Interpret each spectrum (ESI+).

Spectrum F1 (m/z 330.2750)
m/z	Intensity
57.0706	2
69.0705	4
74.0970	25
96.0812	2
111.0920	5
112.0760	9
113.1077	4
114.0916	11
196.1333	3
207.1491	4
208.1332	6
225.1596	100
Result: Ion formula probably C17H36N3O3+. This ion alone may not settle the call. Much of the strong signal is not assigned to this ion. Elutes at 135 s.

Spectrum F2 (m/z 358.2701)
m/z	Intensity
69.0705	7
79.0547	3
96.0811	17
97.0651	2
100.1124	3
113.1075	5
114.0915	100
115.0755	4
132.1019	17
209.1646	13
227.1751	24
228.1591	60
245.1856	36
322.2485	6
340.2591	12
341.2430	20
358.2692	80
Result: [M+H]+ of C18H35N3O4, probably 6-[6-(6-aminohexanoylamino)hexanoylamino]hexanoic acid, NCCCCCC(=O)NCCCCCC(=O)NCCCCCC(=O)O. Elutes at 136 s.
Fragment ions: 69.0705 C5H9+ | 96.0811 C6H10N+ | 113.1075 C6H13N2+ | 114.0915 C6H12NO+ from *C(=O)CCCCCN | 132.1019 C6H14NO2+ from *NCCCCCC(=O)O | 209.1646 C12H21N2O+ | 227.1751 C12H23N2O2+ from *C(=O)CCCCCNC(=O)CCCCCN | 228.1591 C12H22NO3+ from *CCCCCC(=O)NCCCCCC(=O)O | 358.2692 C18H36N3O4+ precursor
Ranked candidates for C18H35N3O4 [M+H]+: 6-[6-(6-aminohexanoylamino)hexanoylamino]hexanoic acid, NCCCCCC(=O)NCCCCCC(=O)NCCCCCC(=O)O 0.71 | something else 0.29

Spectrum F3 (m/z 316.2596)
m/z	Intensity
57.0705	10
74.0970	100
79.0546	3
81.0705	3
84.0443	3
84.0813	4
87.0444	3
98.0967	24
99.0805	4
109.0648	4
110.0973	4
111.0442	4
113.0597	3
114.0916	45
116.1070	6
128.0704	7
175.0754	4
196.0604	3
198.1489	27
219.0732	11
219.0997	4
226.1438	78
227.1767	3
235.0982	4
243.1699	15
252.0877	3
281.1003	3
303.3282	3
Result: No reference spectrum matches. Ranked ion formulas (unconfirmed): C16H34N3O3+ 0.38. Small ions: 116.1070 C6H14NO+, 114.0916 C6H12NO+, 98.0967 C6H12N+, 74.0970 C4H12N+, 57.0705 C4H9+. Elutes at 136 s.

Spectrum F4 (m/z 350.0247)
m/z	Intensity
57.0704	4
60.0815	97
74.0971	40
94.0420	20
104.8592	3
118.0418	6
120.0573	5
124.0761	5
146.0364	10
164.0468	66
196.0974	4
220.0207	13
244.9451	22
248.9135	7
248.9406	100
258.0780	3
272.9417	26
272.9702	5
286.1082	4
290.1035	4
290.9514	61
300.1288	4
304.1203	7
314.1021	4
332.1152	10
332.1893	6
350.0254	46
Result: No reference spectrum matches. Formula: undetermined. Precursor loses C3H9N to 290.9514. Small ions: 74.0971 C4H12N+. Elutes at 136 s.

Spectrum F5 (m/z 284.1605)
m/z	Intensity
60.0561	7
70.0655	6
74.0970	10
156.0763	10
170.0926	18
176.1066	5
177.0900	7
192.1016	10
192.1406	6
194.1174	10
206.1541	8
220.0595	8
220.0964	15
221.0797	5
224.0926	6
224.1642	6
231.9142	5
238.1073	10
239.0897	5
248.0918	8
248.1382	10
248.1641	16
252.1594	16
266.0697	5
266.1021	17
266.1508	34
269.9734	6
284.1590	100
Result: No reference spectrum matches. Formula: undetermined. Precursor loses H2O to 266.1508. Small ions: 170.0926 C7H12N3O2+, 74.0970 C4H12N+, 70.0655 C4H8N+. Often a marker: 70.0655 (proline immonium); isomers are possible. Elutes at 137 s.

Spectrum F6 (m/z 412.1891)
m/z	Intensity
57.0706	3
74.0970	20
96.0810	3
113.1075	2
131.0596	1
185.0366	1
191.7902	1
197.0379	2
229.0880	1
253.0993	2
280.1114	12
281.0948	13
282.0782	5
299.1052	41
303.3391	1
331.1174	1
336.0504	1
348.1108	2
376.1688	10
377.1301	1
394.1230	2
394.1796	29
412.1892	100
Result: Reads as iron adduct ion (FeC18H34N3O4+). Elutes at 138 s.

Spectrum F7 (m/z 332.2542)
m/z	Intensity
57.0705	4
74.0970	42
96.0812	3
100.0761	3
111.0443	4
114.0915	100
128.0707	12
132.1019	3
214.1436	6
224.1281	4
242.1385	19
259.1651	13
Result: Ion formula probably C16H34N3O4+. Elutes at 141 s.
Fragment ions: 74.0970 C4H12N+ | 114.0915 C6H12NO+ | 128.0707 C6H10NO2+ | 214.1436 C11H20NO3+ | 259.1651 C12H23N2O4+ loss of C4H11N

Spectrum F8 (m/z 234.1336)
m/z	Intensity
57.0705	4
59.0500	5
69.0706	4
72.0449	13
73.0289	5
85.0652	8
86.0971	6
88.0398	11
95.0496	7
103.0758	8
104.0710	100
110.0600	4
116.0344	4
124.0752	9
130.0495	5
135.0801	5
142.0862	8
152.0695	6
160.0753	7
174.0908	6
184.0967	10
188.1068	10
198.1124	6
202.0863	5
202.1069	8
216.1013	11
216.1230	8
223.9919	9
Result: Tentatively Methyl pantothenate, COC(=O)CCNC(=O)C(O)C(C)(C)CO (C10H19NO5, [M+H]+). Elutes at 141 s.
Fragment ions: 57.0705 C4H9+ | 59.0500 C3H7O+ | 69.0706 C5H9+ | 72.0449 C3H6NO+ | 73.0289 C3H5O2+ | 85.0652 C5H9O+ | 86.0971 C5H12N+ | 88.0398 C3H6NO2+ | 95.0496 C6H7O+ | 103.0758 C5H11O2+ | 104.0710 C4H10NO2+ | 110.0600 C6H8NO+ | 116.0344 C4H6NO3+ | 124.0752 C7H10NO+ | 130.0495 C5H8NO3+ | 135.0801 C9H11O+ loss of CH9NO4 | 142.0862 C7H12NO2+ loss of C3H8O3 | 184.0967 C9H14NO3+ loss of CH6O2 | 198.1124 C10H16NO3+ loss of 2 H2O | 216.1230 C10H18NO4+ loss of H2O
Ranked candidates for C10H19NO5 [M+H]+: Methyl pantothenate, COC(=O)CCNC(=O)C(O)C(C)(C)CO 0.61 | something else 0.39

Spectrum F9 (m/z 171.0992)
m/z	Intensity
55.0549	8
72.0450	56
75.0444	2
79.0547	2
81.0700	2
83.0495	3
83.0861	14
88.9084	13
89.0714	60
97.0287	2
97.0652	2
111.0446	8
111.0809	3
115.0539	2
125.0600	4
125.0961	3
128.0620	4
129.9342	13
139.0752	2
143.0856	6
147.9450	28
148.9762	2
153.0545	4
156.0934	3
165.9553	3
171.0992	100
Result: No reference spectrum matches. Formula: undetermined. Small ions: 125.0600 C7H9O2+, 111.0446 C6H7O2+. Elutes at 141 s.

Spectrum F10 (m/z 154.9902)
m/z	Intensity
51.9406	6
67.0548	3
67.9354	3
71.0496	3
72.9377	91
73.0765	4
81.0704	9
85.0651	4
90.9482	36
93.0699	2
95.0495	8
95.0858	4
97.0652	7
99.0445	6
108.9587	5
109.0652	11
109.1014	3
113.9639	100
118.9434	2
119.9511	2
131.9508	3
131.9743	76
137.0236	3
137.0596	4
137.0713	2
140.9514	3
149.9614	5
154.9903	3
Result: Likely inorganic or metal-containing ion. Elutes at 142 s.

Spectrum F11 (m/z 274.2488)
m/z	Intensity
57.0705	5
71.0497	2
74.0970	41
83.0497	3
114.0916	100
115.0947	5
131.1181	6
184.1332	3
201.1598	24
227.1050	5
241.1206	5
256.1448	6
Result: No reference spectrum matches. Ranked ion formulas (unconfirmed): C14H32N3O2+ 0.52. The first would be C14H31N3O2 as [M+H]+. Under C14H32N3O2+: main product ions: 201.1598 C10H21N2O2+, 131.1181 C6H15N2O+, 114.0916 C6H12NO+, 74.0970 C4H12N+, 57.0705 C4H9+. Elutes at 142 s.

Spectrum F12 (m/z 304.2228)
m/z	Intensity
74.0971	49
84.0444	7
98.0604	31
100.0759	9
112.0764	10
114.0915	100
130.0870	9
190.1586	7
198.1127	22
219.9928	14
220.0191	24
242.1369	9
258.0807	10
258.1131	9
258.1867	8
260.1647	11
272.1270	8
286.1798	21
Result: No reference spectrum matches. Formula: undetermined. Small ions: 130.0870 C6H12NO2+, 114.0915 C6H12NO+, 112.0764 C6H10NO+, 100.0759 C5H10NO+, 98.0604 C5H8NO+, 84.0444 C4H6NO+. Elutes at 143 s.

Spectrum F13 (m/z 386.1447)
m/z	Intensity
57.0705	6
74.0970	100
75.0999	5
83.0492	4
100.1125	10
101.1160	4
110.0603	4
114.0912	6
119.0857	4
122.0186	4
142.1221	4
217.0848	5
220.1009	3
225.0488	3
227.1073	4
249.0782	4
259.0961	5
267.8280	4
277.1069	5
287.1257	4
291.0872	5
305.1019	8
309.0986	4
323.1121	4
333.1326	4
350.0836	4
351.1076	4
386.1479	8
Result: Ion formula probably C17H24NO9+. A better scan would help confirm this. Elutes at 144 s.
Fragment ions: 57.0705 C4H9+ | 277.1069 C15H17O5+ | 291.0872 C15H15O6+ loss of C2H9NO3 | 305.1019 C16H17O6+ loss of CH7NO3 | 309.0986 C15H17O7+ loss of C2H7NO2 | 351.1076 C17H19O8+ loss of H2O + NH3 | 386.1479 C17H24NO9+ precursor

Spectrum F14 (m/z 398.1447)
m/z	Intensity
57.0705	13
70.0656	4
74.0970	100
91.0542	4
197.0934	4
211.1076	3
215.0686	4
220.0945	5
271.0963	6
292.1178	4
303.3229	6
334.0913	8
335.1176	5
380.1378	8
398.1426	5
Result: Ion formula probably C18H24NO9+. A better scan would help confirm this. Elutes at 144 s.
Fragment ions: 57.0705 C4H9+ | 74.0970 C4H12N+ | 271.0963 C16H15O4+ | 292.1178 C15H18NO5+ | 398.1426 C18H24NO9+ precursor

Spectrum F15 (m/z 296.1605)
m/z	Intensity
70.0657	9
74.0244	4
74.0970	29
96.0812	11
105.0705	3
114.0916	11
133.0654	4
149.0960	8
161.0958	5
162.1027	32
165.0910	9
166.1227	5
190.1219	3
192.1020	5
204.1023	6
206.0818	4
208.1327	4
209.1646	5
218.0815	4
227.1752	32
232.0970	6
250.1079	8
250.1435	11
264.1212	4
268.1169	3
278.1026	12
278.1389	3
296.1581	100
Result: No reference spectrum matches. Formula: undetermined. Small ions: 166.1227 C10H16NO+, 162.1027 C9H12N3+, 149.0960 C10H13O+, 114.0916 C6H12NO+, 105.0705 C8H9+, 96.0812 C6H10N+, 74.0970 C4H12N+, 70.0657 C4H8N+. Often a marker: 70.0657 (proline immonium); isomers are possible. Elutes at 145 s.

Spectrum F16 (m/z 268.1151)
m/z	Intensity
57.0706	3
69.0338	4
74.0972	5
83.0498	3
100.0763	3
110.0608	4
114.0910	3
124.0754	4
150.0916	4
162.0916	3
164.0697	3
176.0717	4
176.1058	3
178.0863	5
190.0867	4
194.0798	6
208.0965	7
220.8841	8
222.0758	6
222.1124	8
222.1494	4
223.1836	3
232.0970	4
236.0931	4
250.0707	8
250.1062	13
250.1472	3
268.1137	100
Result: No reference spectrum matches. Formula: undetermined. Precursor loses H2O to 250.1062. Small ions: 100.0763 C5H10NO+, 83.0498 C5H7O+, 69.0338 C4H5O+. Elutes at 145 s.

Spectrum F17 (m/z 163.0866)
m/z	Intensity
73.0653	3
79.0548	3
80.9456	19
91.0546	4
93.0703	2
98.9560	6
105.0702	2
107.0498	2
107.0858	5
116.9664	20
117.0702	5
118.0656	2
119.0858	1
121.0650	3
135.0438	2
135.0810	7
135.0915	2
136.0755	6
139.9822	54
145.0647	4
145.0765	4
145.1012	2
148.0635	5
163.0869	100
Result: Ion formula probably C9H11N2O+. May be an in-source fragment. Elutes at 145 s.

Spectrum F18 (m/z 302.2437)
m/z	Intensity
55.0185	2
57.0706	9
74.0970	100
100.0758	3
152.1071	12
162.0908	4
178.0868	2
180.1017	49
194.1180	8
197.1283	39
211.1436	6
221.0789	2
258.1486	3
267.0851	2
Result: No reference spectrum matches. Formula: undetermined. Small ions: 152.1071 C9H14NO+, 74.0970 C4H12N+. Elutes at 145 s.

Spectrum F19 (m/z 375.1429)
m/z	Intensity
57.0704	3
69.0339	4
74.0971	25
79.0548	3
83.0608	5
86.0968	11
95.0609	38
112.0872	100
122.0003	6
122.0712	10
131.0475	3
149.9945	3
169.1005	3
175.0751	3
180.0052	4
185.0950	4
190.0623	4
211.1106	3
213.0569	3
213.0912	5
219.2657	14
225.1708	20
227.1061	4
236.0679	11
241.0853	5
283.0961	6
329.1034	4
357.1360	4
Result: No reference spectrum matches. Ranked ion formulas (unconfirmed): C15H24ClN4O5+ 0.09. Small ions: 122.0712 C6H8N3+, 112.0872 C5H10N3+, 95.0609 C5H7N2+, 86.0968 C5H12N+, 83.0608 C4H7N2+, 74.0971 C4H12N+. Elutes at 145 s.

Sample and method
Source given for the study: environmental samples
Mass spectrometer: Q Exactive
Preparation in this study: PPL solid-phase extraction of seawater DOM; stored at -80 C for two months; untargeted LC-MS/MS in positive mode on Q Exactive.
Method: LC-MS/MS positive mode, Q Exactive
Setting: shipboard incubation experiment
Material: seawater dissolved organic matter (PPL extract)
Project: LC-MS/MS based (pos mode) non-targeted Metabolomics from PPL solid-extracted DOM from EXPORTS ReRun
Keywords: dom, EXPORTS, Marine Metabolomics
